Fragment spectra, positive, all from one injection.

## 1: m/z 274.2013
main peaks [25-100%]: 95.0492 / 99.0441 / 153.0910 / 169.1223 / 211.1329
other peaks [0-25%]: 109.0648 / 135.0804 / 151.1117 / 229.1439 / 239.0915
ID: Composition C14H28NO4+; not identified further. A better scan would help confirm this. Estimated probability 0.95. Retention 3.7 min.

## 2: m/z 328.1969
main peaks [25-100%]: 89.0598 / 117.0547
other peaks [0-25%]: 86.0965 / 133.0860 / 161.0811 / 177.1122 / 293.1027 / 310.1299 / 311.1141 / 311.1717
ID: [M+NH4]+ of C13H26O8; a weak lead is COC(=O)COCCOCCOCCOCCOCCO or something close to it. Estimated probability 0.52. Retention 3.8 min.
Candidates for C13H26O8 [M+NH4]+, with the chance of each: COC(=O)COCCOCCOCCOCCOCCO, p=24%; none of these, p=76%

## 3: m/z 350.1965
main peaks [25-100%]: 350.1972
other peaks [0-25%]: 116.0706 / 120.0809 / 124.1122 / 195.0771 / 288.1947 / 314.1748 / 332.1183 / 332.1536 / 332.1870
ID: Peaks explained: 124.1122 C8H14N+, 116.0706 C5H10NO2+. Composition C19H28NO5+; not identified further. Retention 3.2 min.

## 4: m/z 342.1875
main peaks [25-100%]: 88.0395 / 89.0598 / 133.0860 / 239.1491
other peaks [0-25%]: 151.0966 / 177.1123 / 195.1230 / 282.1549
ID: Main product ions: 282.1549 C11H24NO7+, 239.1491 C10H23O6+, 177.1123 C8H17O4+, 133.0860 C6H13O3+, 89.0598 C4H9O2+, 88.0395 C3H6NO2+. Ion formula probably C12H28N3O8+. Estimated probability 0.69. Retention 3.2 min.

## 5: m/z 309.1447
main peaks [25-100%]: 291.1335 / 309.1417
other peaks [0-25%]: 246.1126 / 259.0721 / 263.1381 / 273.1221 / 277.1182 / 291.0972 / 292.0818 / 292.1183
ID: Losses from the precursor: NH3 to 292.1183, H2O to 291.1335, CH4O to 277.1182, CH2O2 to 263.1381. Retention 3.1 min.

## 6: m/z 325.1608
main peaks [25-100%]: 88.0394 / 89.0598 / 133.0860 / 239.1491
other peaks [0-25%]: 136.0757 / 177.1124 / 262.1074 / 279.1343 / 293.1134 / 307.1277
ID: Ion formula probably C12H25N2O8+. Estimated probability 0.61. Retention 3.2 min.

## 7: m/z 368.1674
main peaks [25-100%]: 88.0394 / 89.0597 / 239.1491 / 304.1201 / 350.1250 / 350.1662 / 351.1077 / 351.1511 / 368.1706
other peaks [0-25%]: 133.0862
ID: Low-mass fragments fit 133.0862 C6H13O3+, 89.0597 C4H9O2+, 88.0394 C3H6NO2+. Retention 3.5 min.

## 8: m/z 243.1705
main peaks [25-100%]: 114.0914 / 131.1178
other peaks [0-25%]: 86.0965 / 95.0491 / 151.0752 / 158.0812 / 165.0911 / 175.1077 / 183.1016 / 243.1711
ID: Likely formula C12H22N2O3 ([M+H]+, ion C12H23N2O3+). Estimated probability 0.84. Retention 3.5 min.

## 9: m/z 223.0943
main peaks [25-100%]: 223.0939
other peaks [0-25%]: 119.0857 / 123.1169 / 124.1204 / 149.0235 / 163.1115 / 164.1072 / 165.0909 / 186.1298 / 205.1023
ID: Likely formula C10H16O4 ([M+Na]+, ion C10H16NaO4+). Another ion of the same compound would help confirm this. Estimated probability 0.85. Retention 3.3 min.

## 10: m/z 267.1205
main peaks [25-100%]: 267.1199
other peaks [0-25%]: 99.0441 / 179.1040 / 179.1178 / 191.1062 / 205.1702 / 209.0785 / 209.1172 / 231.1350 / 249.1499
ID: Likely formula C12H20O5 ([M+Na]+, ion C12H20NaO5+). Estimated probability 0.73. Retention 3.6 min.

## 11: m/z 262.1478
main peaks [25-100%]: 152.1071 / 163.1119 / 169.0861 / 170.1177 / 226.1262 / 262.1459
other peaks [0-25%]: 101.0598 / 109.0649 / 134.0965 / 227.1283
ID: Ranked ion formulas (unconfirmed): C12H24NO3S+ 0.86. The first would be C12H23NO3S as [M+H]+. Losses from the precursor: 2 H2O to 226.1262. Low-mass fragments fit 170.1177 C9H16NO2+, 101.0598 C5H9O2+. Retention 3.3 min.

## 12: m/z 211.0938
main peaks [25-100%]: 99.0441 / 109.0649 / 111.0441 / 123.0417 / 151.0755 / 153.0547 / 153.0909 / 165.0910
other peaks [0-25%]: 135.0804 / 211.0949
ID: Ion formula probably C9H16NaO4+. A better scan would help confirm this. Estimated probability 0.85. Retention 3.8 min.

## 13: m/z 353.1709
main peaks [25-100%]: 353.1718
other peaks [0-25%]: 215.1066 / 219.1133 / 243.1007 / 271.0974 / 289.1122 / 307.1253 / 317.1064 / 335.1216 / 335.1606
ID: Ion formula probably C17H25N2O6+. Another ion of the same compound would help confirm this. Estimated probability 0.70. Retention 3.2 min.

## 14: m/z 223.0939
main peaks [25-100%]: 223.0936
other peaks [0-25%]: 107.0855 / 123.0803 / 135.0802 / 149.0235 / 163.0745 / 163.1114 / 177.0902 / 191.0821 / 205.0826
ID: Ion formula probably C10H16NaO4+. Estimated probability 0.68. Retention 3.7 min.

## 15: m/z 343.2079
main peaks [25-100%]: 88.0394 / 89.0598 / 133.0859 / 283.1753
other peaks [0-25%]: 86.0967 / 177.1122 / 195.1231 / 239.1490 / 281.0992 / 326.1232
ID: [M+NH4]+ of C13H27NO8; best candidate, uncertain: NC(=O)OCCOCCOCCOCCOCCOCCO. Likely class: Carboxylic acids and derivatives. Estimated probability 0.61. Retention 3.3 min.
Candidates for C13H27NO8 [M+NH4]+, with the chance of each: NC(=O)OCCOCCOCCOCCOCCOCCO, p=61%; none of these, p=39%

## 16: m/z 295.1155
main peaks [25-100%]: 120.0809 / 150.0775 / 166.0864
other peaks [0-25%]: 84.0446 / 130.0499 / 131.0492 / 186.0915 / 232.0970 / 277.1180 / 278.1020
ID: Ranked ion formulas (unconfirmed): C11H15N6O4+ 0.11. Low-mass fragments fit 166.0864 C9H12NO2+, 150.0775 C6H8N5+, 120.0809 C8H10N+. Retention 3.1 min.

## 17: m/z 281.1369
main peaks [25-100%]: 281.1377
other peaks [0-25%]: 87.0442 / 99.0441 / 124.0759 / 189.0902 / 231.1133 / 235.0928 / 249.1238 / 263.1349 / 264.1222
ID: Ion formula probably C15H21O5+. Estimated probability 0.78. Retention 3.7 min.

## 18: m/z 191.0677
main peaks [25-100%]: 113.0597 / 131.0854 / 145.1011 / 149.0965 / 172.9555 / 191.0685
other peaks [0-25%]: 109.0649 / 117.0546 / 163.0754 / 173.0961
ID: Low-mass fragments fit 117.0546 C5H9O3+, 113.0597 C6H9O2+, 109.0649 C7H9O+. Retention 3.5 min.

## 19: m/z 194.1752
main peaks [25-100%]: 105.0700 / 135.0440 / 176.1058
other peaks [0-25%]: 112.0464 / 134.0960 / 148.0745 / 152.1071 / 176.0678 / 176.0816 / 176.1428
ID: No confident match or formula. Retention 3.2 min.

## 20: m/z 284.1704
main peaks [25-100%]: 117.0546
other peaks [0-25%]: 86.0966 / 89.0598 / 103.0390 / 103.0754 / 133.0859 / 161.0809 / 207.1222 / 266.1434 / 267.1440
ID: Fragments: 267.1440 C11H23O7+, 117.0546 C5H9O3+. [M+NH4]+ of C11H22O7; best candidate, uncertain: COC(=O)COCCOCCOCCOCCO. Estimated probability 0.69. Retention 3.4 min.
Candidates for C11H22O7 [M+NH4]+, with the chance of each: COC(=O)COCCOCCOCCOCCO, p=69%; none of these, p=31%

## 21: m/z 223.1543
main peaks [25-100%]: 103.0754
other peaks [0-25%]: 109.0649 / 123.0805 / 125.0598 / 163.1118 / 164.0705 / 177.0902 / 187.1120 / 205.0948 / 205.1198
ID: Fragments: 125.0598 C7H9O2+, 109.0649 C7H9O+, 103.0754 C5H11O2+. [M+H]+ of C10H22O5; a weak lead is Tetraglyme, COCCOCCOCCOCCOC or something close to it. Estimated probability 0.56. Retention 3.8 min.

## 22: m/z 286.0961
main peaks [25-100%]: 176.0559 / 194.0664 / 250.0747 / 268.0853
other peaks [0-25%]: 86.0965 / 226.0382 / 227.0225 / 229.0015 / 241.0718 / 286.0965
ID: Ranked ion formulas (unconfirmed): C9H20NO7S+ 0.58. The first would be C9H19NO7S as [M+H]+. Losses from the precursor: H2O to 268.0853, 2 H2O to 250.0747. Low-mass fragments fit 86.0965 C5H12N+. Retention 3.3 min.

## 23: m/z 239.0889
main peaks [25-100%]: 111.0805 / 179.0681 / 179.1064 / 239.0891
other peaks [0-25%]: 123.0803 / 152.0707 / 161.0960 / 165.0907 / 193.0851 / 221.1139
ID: Fragment formulas: 179.0681 C8H12NaO3+, 111.0805 C7H11O+. Likely formula C10H16O5 ([M+Na]+, ion C10H16NaO5+). Estimated probability 0.82. Retention 3.5 min.

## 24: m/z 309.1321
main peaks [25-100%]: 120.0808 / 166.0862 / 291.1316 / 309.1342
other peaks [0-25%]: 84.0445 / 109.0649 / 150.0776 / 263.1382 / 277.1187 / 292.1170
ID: Low-mass fragments fit 166.0862 C9H12NO2+, 150.0776 C6H8N5+, 120.0808 C8H10N+. Retention 3.8 min.

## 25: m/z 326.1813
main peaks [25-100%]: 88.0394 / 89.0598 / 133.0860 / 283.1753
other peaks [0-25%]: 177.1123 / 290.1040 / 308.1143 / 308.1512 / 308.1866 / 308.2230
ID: Likely NC(=O)OCCOCCOCCOCCOCCOCCO (C13H27NO8, [M+H]+). Likely class: Carboxylic acids and derivatives. Estimated probability 0.71. Retention 3.3 min.
Candidates for C13H27NO8 [M+H]+, with the chance of each: NC(=O)OCCOCCOCCOCCOCCOCCO, p=71%; none of these, p=29%

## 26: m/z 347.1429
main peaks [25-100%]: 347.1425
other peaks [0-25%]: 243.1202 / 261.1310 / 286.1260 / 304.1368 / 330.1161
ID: Ranked ion formulas (unconfirmed): C18H23N2O3S+ 0.55; C12H24N2NaO8+ 0.45. The first would be C18H22N2O3S as [M+H]+. Under C18H23N2O3S+: fragment formulas: 330.1161 C18H20NO3S+, 261.1310 C16H21OS+. Losses from the precursor: NH3 to 330.1161, HNCO to 304.1368. Retention 3.2 min.

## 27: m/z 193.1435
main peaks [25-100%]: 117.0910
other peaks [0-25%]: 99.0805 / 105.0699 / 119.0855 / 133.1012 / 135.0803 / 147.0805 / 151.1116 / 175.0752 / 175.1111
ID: Assigned ions: 117.0910 C6H13O2+, 105.0699 C8H9+, 99.0805 C6H11O+. Likely formula C9H20O4 ([M+H]+, ion C9H21O4+). Estimated probability 0.87. Retention 3.4 min.

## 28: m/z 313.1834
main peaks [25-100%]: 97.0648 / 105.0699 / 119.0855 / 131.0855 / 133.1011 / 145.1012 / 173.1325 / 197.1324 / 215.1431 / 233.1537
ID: Ranked ion formulas (unconfirmed): C17H29O3S+ 0.83. Low-mass fragments fit 133.1011 C10H13+, 119.0855 C9H11+, 97.0648 C6H9O+. Retention 3.8 min.

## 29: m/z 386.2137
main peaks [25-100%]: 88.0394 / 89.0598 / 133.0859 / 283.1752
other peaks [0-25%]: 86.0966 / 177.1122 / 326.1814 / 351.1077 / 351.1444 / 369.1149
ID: Low-mass fragments fit 133.0859 C6H13O3+, 89.0598 C4H9O2+, 88.0394 C3H6NO2+. Retention 3.6 min.

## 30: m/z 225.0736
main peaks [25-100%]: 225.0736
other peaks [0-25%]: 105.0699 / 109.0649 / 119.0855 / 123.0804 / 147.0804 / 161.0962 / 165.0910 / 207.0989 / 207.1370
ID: Ion formula probably C9H14NaO5+. Estimated probability 0.54. Retention 3.8 min.

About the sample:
Source given for the study: environmental samples
Acquired on: Q Exactive
Preparation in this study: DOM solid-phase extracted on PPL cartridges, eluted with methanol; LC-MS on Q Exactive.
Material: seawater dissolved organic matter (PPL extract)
Setting: water depth 12 m
Extract: PPL solid-phase extraction, methanol
Project: DOM - Patagonia Fjord
